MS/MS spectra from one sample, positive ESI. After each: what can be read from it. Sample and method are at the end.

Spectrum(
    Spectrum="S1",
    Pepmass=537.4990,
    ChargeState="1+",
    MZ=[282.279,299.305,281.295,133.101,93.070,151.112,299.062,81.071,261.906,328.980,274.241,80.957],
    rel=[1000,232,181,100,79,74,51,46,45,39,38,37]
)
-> Best ion formula, uncertain: C33H65N2O3+. RT 11.9 min.
Annotated peaks: 282.279 C18H36NO+ | 281.295 C18H37N2+ | 151.112 C10H15O+ | 133.101 C10H13+ | 93.070 C7H9+ | 81.071 C6H9+

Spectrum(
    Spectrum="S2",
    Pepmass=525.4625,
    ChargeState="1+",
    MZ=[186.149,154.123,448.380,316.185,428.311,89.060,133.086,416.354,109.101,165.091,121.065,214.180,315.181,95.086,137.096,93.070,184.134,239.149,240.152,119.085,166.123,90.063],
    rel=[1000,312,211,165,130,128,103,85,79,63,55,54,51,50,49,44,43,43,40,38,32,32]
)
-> Best ion formula, uncertain: C31H61N2O4+. This scan alone may not settle the call. RT 11.7 min.
Annotated peaks: 214.180 C12H24NO2+ | 186.149 C10H20NO2+ | 184.134 C10H18NO2+ | 165.091 C10H13O2+ | 154.123 C9H16NO+ | 137.096 C9H13O+ | 121.065 C8H9O+ | 109.101 C8H13+ | 95.086 C7H11+ | 93.070 C7H9+

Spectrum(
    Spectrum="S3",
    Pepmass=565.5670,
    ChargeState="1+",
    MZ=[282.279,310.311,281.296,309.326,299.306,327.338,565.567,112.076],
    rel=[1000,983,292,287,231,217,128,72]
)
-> [M+H]+ of C36H72N2O2; probably N-[2-(hexadecanoylamino)ethyl]octadecanamide, CCCCCCCCCCCCCCCCCC(=O)NCCNC(=O)CCCCCCCCCCCCCCC or a near isomer. Likely class: Fatty Acyls. RT 12.0 min.
Annotated peaks: 565.567 C36H73N2O2+ (precursor) | 327.338 C20H43N2O+ | 310.311 C20H40NO+ | 309.326 C20H41N2+ | 299.306 C18H39N2O+ | 282.279 C18H36NO+ | 281.296 C18H37N2+ | 112.076 C6H10NO+
Structure candidates for C36H72N2O2 [M+H]+, most likely first: N-[2-(hexadecanoylamino)ethyl]octadecanamide, CCCCCCCCCCCCCCCCCC(=O)NCCNC(=O)CCCCCCCCCCCCCCC (73%) | something else (27%)

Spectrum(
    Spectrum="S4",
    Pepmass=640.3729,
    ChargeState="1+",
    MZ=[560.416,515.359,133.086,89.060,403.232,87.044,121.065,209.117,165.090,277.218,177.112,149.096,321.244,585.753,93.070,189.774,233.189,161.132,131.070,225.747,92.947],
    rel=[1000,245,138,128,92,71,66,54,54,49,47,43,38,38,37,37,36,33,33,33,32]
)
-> Losses from the precursor: SO3 to 560.416. Small ions: 133.086 C6H13O3+, 121.065 C8H9O+, 89.060 C4H9O2+, 87.044 C4H7O2+. RT 11.9 min.

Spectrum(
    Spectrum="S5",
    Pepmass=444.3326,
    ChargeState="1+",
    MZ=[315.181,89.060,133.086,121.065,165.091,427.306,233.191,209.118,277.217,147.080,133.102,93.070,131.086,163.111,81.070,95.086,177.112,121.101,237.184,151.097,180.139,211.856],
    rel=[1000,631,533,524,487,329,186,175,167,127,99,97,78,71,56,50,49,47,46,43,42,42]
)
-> Likely CC(C)(C)CC(C)(C)c1ccc(OCCOCCOCCOCCOCCO)cc1 (C24H42O6, [M+NH4]+). Likely class: Benzene and substituted derivatives. RT 11.7 min.
Annotated peaks: 427.306 C24H43O6+ loss of NH3 | 315.181 C16H27O6+ loss of C8H19N | 237.184 C15H25O2+ | 209.118 C12H17O3+ | 180.139 C11H18NO+ | 165.091 C10H13O2+ | 163.111 C11H15O+ | 151.097 C6H15O4+ | 147.080 C10H11O+ | 133.102 C10H13+ | 131.086 C10H11+ | 121.101 C9H13+ | 121.065 C8H9O+ | 95.086 C7H11+ | 93.070 C7H9+ | 81.070 C6H9+
Structure candidates for C24H42O6 [M+NH4]+, most likely first: CC(C)(C)CC(C)(C)c1ccc(OCCOCCOCCOCCOCCO)cc1 (75%) | something else (25%)

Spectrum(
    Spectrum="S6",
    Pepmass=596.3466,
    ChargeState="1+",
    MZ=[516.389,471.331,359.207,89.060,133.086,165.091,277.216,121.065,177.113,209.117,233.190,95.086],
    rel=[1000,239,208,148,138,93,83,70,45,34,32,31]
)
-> Formula candidates: C28H54NO10S+ (score 0.11, explains 95%). Losses from the precursor: SO3 to 516.389. Small ions: 133.086 C6H13O3+, 121.065 C8H9O+, 89.060 C4H9O2+. RT 11.8 min.

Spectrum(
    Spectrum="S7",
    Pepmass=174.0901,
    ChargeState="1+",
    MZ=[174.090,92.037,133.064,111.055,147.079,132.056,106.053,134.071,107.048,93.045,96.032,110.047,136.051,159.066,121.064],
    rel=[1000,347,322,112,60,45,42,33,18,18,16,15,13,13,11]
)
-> Losses from the precursor: HCN to 147.079. Small ions: 134.071 C7H8N3+, 132.056 C7H6N3+. RT 11.9 min.

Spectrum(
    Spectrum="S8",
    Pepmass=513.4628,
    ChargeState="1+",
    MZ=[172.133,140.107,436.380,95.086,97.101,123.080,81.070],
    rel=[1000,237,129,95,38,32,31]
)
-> Tentatively the lipid Cer 28:0;O3 (C28H57NO4, [M+CH3CN+H]+). This ion alone may not settle the call. RT 11.9 min.
Annotated peaks: 436.380 C27H50NO3+ loss of C3H11NO | 172.133 C9H18NO2+ | 140.107 C8H14NO+ | 95.086 C7H11+

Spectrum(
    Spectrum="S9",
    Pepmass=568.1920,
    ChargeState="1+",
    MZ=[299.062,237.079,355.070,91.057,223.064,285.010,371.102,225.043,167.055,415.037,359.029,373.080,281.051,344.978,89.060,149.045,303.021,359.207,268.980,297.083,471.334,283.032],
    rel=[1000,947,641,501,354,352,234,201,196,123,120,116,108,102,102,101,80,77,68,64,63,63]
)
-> Small ions: 89.060 C4H9O2+. RT 11.9 min.

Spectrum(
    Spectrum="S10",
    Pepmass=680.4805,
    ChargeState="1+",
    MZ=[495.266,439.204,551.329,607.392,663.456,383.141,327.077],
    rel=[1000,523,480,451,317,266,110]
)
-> Likely Tris(2,4-di-tert-butylphenyl)phosphate, CC(C)(C)c1ccc(OP(=O)(Oc2ccc(C(C)(C)C)cc2C(C)(C)C)Oc2ccc(C(C)(C)C)cc2C(C)(C)C)c(C(C)(C)C)c1 (C42H63O4P, [M+NH4]+). RT 11.7 min.
Annotated peaks: 663.456 C42H64O4P+ loss of NH3 | 607.392 C38H56O4P+ loss of C4H11N | 551.329 C34H48O4P+ loss of C8H19N | 495.266 C30H40O4P+ loss of C12H27N | 439.204 C26H32O4P+ | 383.141 C22H24O4P+ | 327.077 C18H16O4P+
Structure candidates for C42H63O4P [M+NH4]+, most likely first: Tris(2,4-di-tert-butylphenyl)phosphate, CC(C)(C)c1ccc(OP(=O)(Oc2ccc(C(C)(C)C)cc2C(C)(C)C)Oc2ccc(C(C)(C)C)cc2C(C)(C)C)c(C(C)(C)C)c1 (84%) | something else (16%)

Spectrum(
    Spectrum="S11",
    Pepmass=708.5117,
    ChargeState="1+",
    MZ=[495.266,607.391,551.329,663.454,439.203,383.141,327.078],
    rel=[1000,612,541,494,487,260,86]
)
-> Reads as siloxane background ion. This scan alone may not settle the call. RT 11.7 min.

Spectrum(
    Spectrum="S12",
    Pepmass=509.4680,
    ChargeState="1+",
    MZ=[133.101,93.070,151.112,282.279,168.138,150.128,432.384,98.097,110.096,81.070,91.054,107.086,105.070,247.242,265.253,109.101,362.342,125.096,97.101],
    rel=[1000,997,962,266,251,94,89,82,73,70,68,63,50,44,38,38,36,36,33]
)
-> Best ion formula, uncertain: C31H61N2O3+. This ion alone may not settle the call. RT 11.8 min.
Annotated peaks: 432.384 C28H50NO2+ loss of C3H11NO | 282.279 C18H36NO+ | 247.242 C18H31+ | 168.138 C10H18NO+ | 151.112 C10H15O+ | 150.128 C10H16N+ | 133.101 C10H13+ | 110.096 C7H12N+ | 107.086 C8H11+ | 105.070 C8H9+ | 98.097 C6H12N+ | 93.070 C7H9+ | 91.054 C7H7+ | 81.070 C6H9+

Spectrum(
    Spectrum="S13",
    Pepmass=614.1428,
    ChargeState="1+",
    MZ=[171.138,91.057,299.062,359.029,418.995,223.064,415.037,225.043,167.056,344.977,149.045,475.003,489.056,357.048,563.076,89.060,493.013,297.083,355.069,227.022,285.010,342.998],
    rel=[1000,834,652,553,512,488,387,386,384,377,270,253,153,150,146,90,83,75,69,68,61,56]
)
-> Reads as siloxane background ion. RT 11.6 min.

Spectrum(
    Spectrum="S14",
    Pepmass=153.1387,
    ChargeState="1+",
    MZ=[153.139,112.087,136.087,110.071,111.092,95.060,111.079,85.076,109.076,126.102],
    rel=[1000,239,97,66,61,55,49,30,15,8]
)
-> Best ion formula, uncertain: C9H17N2+. This spectrum alone may not be enough to confirm it. RT 12.0 min.

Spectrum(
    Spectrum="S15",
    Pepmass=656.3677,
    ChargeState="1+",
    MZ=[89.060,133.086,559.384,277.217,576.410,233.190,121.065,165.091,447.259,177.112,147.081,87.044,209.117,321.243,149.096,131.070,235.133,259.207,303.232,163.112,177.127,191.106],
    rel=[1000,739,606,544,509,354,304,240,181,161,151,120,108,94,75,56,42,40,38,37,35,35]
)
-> Best ion formula, uncertain: C30H58NO12S+. RT 11.9 min.
Annotated peaks: 576.410 C30H58NO9+ loss of SO3 | 559.384 C30H55O9+ loss of H3NO3S | 447.259 C22H39O9+ | 321.243 C20H33O3+ | 277.217 C18H29O2+ | 235.133 C14H19O3+ | 233.190 C16H25O+ | 209.117 C12H17O3+ | 177.112 C8H17O4+ | 165.091 C10H13O2+ | 149.096 C10H13O+ | 147.081 C10H11O+ | 133.086 C6H13O3+ | 131.070 C6H11O3+ | 121.065 C8H9O+ | 89.060 C4H9O2+ | 87.044 C4H7O2+

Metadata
Source given for the study: environmental samples
Mass spectrometer: Q Exactive
Study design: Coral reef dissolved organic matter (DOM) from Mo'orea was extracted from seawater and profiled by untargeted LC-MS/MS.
Material: seawater DOM (PPL extract)
Method: Q Exactive LC-MS/MS, PPL extract
Setting: coral reef, Mo'orea
Study: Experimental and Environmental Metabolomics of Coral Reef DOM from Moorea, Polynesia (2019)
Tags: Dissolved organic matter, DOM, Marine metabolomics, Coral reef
